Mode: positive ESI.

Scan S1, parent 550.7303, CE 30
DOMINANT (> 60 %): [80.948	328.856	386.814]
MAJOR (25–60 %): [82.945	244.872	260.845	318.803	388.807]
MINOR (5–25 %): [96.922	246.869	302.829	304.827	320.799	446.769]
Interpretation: Reads as inorganic or metal-containing ion. It comes off at 1.1 min.

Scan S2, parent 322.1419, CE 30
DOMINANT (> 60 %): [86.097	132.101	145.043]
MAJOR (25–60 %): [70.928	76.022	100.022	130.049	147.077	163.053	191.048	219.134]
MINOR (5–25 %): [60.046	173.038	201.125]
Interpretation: By mass alone: 147.077 C5H11N2O3+, 86.097 C5H12N+. Possible markers: 86.097 (leucine or isoleucine immonium). No confident formula. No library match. It comes off at 6.2 min.

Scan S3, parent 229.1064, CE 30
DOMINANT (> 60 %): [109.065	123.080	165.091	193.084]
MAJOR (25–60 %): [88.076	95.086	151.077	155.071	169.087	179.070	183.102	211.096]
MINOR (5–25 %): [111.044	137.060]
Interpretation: Losses from the precursor: CH2O2 to 183.102, C2H4O2 to 169.087, CH2O2 + H2O to 165.091. By mass alone: 169.087 C9H13O3+, 155.071 C8H11O3+, 111.044 C6H7O2+, 109.065 C7H9O+, 95.086 C7H11+, 88.076 C4H10NO+. No confident formula. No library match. It comes off at 7.0 min.

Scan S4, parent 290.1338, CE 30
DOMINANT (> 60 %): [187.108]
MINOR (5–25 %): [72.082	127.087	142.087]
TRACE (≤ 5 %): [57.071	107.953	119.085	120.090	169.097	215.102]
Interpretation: Tentatively Asp-Val-Gly, CC(C)C(NC(=O)C(N)CC(=O)O)C(=O)NCC(=O)O or a related isomer (C11H19N3O6, [M+H]+). Likely class: Polypeptides. It comes off at 2.3 min.
Ranked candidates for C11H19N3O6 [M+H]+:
- Asp-Val-Gly, CC(C)C(NC(=O)C(N)CC(=O)O)C(=O)NCC(=O)O 0.57
- none of these 0.43
Assigned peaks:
- 72.082 C4H10N+
- 119.085 C9H11+
- 127.087 C6H11N2O+
- 142.087 C7H12NO2+
- 187.108 C8H15N2O3+

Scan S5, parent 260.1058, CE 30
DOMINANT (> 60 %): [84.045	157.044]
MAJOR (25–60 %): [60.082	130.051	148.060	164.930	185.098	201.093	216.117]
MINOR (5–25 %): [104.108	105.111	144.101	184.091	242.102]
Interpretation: Losses from the precursor: CO2 to 216.117. By mass alone: 130.051 C5H8NO3+, 104.108 C5H14NO+. Possible markers: 104.108 (choline). No confident formula. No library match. It comes off at 1.4 min.

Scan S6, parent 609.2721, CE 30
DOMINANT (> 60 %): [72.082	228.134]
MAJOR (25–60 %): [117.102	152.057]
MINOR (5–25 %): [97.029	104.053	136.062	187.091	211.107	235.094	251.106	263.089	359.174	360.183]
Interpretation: By mass alone: 136.062 C5H6N5+, 117.102 C5H13N2O+, 97.029 C5H5O2+. No confident formula. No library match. It comes off at 6.9 min.

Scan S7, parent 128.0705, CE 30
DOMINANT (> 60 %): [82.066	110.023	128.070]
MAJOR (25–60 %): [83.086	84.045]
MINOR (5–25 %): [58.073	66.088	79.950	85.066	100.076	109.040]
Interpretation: Ion formula probably C6H10NO2+. It comes off at 4.1 min.

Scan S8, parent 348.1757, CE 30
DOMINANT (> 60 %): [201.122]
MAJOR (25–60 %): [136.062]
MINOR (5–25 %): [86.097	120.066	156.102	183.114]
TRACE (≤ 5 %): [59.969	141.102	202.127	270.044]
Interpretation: Ion C14H26N3O7+, likely [M+H]+ of C14H25N3O7; structure open. It comes off at 4.2 min.

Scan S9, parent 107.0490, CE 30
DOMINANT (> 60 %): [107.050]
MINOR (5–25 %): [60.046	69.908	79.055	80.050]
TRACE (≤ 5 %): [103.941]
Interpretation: Ion formula probably C7H7O+. It comes off at 2.2 min.

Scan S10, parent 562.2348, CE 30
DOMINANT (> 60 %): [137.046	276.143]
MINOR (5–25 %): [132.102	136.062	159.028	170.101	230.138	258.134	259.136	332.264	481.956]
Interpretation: By mass alone: 137.046 C5H5N4O+, 136.062 C5H6N5+. Possible markers: 136.062 (protonated adenine). No confident formula. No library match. It comes off at 3.0 min.

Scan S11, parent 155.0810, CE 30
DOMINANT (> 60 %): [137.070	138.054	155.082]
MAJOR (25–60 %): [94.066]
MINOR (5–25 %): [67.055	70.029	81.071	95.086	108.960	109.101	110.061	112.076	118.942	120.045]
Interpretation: Ion C7H11N2O2+, likely [M+H]+ of C7H10N2O2; structure open. It comes off at 2.0 min.
Assigned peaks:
- 67.055 C5H7+
- 70.029 C3H4NO+
- 81.071 C6H9+
- 94.066 C6H8N+
- 110.061 C6H8NO+
- 112.076 C6H10NO+
- 120.045 C7H6NO+
- 137.070 C7H9N2O+
- 155.082 precursor

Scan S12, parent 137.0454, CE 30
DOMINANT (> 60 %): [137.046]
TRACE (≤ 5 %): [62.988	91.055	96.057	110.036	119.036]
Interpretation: The ion is C5H5N4O+. It comes off at 1.9 min.

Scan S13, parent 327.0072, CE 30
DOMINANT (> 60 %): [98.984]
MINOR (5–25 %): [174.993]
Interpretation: Ion formula probably C9H19Cl3O4P+. Likely class: Organic phosphoric acids and derivatives. It comes off at 0.8 min.
Ranked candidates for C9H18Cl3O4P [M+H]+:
- Tris(1-chloro-2-propyl)phosphate, CC(CCl)OP(=O)(OC(C)CCl)OC(C)CCl 0.28
- Tris(2-chloropropyl) phosphate, CC(Cl)COP(=O)(OCC(C)Cl)OCC(C)Cl 0.10
- none of these 0.62

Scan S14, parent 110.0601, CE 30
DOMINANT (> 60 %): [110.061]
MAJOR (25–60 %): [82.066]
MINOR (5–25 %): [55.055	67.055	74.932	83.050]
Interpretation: The ion is C6H8NO+. A better scan would help confirm this. It comes off at 2.3 min.
Assigned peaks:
- 67.055 C5H7+
- 82.066 C5H8N+
- 83.050 C5H7O+
- 110.061 precursor

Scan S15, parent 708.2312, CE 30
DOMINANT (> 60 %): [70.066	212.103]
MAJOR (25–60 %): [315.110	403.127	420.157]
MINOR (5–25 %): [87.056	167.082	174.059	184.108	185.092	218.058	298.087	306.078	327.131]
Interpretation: Ion formula probably C26H42N7O12S2+. It comes off at 6.7 min.
Ranked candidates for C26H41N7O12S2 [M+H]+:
- CSCCC(NC(C)=O)C(=O)NC(CC(=O)O)C(=O)N1CCCC1C(=O)NC(CC(N)=O)C(=O)NC(CS)C(=O)NC(CO)C(=O)O 0.19
- none of these 0.81
Assigned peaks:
- 70.066 C4H8N+
- 87.056 C3H7N2O+
- 167.082 C8H11N2O2+
- 174.059 C7H12NO2S+
- 184.108 C6H12N6O+•
- 185.092 C8H13N2O3+

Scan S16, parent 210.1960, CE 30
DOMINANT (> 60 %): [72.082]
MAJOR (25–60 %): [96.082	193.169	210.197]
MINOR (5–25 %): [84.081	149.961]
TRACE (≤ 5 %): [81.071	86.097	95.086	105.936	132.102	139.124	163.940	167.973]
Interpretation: Ion C12H24N3+, likely [M+H]+ of C12H23N3; structure open. It comes off at 2.6 min.
Assigned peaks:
- 72.082 C4H10N+
- 81.071 C6H9+
- 84.081 C5H10N+
- 86.097 C5H12N+
- 95.086 C7H11+
- 96.082 C6H10N+
- 139.124 C8H15N2+
- 210.197 precursor

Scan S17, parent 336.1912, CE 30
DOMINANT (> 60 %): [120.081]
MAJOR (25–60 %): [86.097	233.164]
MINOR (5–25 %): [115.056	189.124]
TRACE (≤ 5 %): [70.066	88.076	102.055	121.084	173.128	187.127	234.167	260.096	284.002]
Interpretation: Tentatively Phe-Leu-Gly, CC(C)CC(NC(=O)C(N)Cc1ccccc1)C(=O)NCC(=O)O or a related isomer (C17H25N3O4, [M+H]+). It comes off at 6.9 min.
Assigned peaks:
- 70.066 C4H8N+
- 86.097 C5H12N+
- 88.076 C4H10NO+
- 120.081 C8H10N+
- 173.128 C8H17N2O2+
- 189.124 C8H17N2O3+

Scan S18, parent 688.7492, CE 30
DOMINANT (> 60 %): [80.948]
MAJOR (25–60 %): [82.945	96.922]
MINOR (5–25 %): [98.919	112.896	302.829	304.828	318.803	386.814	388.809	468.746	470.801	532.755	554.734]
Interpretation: Reads as inorganic or metal-containing ion. It comes off at 1.1 min.

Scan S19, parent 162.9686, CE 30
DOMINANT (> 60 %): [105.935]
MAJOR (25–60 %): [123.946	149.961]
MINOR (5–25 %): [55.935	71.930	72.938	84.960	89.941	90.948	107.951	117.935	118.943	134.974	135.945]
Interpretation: Reads as inorganic or metal-containing ion. It comes off at 0.9 min.

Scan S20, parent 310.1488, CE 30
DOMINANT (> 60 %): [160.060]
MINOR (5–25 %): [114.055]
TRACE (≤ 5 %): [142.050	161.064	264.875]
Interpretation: The ion is C12H24NO8+. It comes off at 5.4 min.

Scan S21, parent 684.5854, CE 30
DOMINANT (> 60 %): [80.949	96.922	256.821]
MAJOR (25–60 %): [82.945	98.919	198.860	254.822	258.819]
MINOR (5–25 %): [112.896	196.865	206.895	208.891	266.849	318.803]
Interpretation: Reads as inorganic or metal-containing ion. It comes off at 1.1 min.

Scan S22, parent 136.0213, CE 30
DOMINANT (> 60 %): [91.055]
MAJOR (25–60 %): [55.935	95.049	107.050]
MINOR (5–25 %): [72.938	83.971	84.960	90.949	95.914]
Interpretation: No confident formula. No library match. It comes off at 0.2 min.

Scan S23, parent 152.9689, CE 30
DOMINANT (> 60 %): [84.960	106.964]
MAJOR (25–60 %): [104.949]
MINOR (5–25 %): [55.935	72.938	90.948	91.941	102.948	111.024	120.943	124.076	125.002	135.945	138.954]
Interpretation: Reads as inorganic or metal-containing ion. It comes off at 0.8 min.

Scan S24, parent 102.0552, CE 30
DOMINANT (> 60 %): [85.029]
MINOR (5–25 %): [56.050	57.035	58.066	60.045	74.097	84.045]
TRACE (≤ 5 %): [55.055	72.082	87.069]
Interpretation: Ion C4H8NO2+, likely [M+H]+ of C4H7NO2; structure open. It comes off at 1.4 min.
Ranked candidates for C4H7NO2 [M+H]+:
- Homoserine lactone, NC1CCOC1=O 0.13
- 4-aminooxolan-2-one, NC1COC(=O)C1 0.04
- Acetoacetamide, CC(=O)CC(N)=O 0.03
- 5-aminooxolan-2-one, NC1CCC(=O)O1 0.03
- none of these 0.77
Assigned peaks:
- 56.050 C3H6N+
- 57.035 C3H5O+
- 58.066 C3H8N+
- 60.045 C2H6NO+
- 84.045 C4H6NO+
- 85.029 C4H5O2+

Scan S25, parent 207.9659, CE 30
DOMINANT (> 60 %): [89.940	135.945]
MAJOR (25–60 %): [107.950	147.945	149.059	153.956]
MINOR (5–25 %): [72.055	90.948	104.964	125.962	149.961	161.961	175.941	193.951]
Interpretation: Reads as inorganic or metal-containing ion. It comes off at 0.8 min.

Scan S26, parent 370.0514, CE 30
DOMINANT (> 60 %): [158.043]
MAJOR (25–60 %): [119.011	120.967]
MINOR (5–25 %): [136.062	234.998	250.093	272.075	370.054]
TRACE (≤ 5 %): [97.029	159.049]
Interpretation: Tentatively adenosine 5'-monophosphate, Nc1ncnc2c1ncn2C1OC(COP(=O)(O)O)C(O)C1O (C10H14N5O7P, [M+Na]+). Likely class: Purine nucleotides. It comes off at 1.5 min.
Ranked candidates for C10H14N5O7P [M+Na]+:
- adenosine 5'-monophosphate, Nc1ncnc2c1ncn2C1OC(COP(=O)(O)O)C(O)C1O 0.70
- 3'-AMP, Nc1ncnc2c1ncn2C1OC(CO)C(OP(=O)(O)O)C1O 0.03
- none of these 0.27
Assigned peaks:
- 119.011 C5H4NaO2+
- 136.062 C5H6N5+
- 370.054 precursor

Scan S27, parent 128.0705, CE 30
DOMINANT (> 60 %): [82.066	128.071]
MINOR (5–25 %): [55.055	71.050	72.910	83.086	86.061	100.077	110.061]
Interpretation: The ion is C6H10NO2+. A better scan would help confirm this. It comes off at 2.5 min.
Assigned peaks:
- 55.055 C4H7+
- 71.050 C4H7O+
- 82.066 C5H8N+
- 86.061 C4H8NO+
- 100.077 C5H10NO+
- 110.061 C6H8NO+
- 128.071 precursor

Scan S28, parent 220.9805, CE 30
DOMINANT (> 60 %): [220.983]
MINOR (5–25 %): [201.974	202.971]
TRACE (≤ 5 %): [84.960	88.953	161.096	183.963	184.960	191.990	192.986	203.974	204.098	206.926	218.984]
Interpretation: Reads as inorganic or metal-containing ion. It comes off at 1.0 min.

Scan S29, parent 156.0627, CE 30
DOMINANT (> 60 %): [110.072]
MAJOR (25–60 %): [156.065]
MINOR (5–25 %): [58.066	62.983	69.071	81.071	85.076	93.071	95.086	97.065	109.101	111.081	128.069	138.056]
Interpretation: Ion formula probably C5H11NNaO3+. This ion alone may not settle the call. Much of the strong signal is not assigned to this ion. It comes off at 1.6 min.

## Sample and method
Organism: Homo sapiens
Mass spectrometer: Agilent 6545 QTOF
Extract: 80% methanol
Genotype: KDM2B knockdown (shKDM2B)
Strain: MDA-MB-231
Material: breast cancer cells
Sample: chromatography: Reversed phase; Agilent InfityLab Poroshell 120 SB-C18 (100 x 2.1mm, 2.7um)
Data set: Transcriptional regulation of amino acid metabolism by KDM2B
